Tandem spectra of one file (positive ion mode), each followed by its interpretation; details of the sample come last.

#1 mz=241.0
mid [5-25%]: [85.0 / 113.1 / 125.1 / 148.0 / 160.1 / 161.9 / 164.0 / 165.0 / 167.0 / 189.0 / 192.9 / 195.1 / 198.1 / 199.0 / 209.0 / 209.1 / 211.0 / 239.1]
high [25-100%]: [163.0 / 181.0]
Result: Likely inorganic or metal-containing ion. Confidence 0.80. Retention time: 94 s.

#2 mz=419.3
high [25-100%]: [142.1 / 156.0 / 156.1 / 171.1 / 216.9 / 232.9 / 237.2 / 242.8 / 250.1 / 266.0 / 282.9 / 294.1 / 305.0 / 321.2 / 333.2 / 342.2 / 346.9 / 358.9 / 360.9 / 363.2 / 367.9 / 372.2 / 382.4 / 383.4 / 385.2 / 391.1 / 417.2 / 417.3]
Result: Tentative composition C27H40NaO2+. Another ion of the same compound would help confirm this. Retention time: 378 s.

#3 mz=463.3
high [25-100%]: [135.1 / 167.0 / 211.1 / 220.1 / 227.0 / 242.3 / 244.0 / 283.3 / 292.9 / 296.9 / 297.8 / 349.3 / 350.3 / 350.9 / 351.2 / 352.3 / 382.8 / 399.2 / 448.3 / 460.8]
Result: Tentative composition C26H48KO4+. Another ion of the same compound would help confirm this. Retention time: 571 s.

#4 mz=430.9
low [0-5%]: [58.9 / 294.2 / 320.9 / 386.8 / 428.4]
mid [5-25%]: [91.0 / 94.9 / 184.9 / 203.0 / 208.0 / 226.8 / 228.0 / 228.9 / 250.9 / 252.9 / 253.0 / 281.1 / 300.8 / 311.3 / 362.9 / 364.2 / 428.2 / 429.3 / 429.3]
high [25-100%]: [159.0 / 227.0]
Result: Likely inorganic or metal-containing ion. This scan alone may not settle the call. Confidence 0.67. Retention time: 647 s.

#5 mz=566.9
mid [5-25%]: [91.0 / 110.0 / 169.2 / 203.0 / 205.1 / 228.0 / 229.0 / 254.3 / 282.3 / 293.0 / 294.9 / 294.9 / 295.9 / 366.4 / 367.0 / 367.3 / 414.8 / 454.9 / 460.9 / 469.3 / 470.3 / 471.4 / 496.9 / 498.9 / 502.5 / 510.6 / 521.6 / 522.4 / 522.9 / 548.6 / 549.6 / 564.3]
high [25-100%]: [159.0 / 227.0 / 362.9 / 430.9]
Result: Likely inorganic or metal-containing ion. This scan alone may not settle the call. Confidence 0.71. Retention time: 668 s.

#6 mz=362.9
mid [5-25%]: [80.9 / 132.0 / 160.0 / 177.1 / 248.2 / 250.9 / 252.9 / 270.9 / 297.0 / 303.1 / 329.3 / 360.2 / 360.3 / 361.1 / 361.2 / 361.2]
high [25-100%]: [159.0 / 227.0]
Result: Likely inorganic or metal-containing ion. Confidence 0.80. Retention time: 702 s.

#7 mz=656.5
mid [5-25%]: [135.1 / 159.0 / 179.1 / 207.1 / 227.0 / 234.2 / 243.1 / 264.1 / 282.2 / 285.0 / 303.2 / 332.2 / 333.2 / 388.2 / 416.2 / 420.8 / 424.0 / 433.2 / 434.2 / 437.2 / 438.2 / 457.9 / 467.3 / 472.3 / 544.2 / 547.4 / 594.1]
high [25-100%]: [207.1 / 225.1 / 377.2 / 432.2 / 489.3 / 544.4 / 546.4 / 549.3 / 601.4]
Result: Tentative composition C37H70NO8+. This spectrum alone may not be enough to confirm it. Retention time: 715 s.

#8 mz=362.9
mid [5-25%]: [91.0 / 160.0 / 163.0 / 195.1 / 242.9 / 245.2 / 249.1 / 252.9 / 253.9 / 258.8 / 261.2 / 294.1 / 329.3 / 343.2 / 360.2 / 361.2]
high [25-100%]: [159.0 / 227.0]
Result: Likely inorganic or metal-containing ion. Confidence 0.80. Retention time: 732 s.

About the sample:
Sample origin: Cyanobacteria
Mass spectrometer: maXis
Preparation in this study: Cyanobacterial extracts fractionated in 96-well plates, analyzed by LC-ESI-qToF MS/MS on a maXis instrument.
Sample: method: LC-ESI-qToF MS/MS, maXis
Title: Cyanobacteria
MassIVE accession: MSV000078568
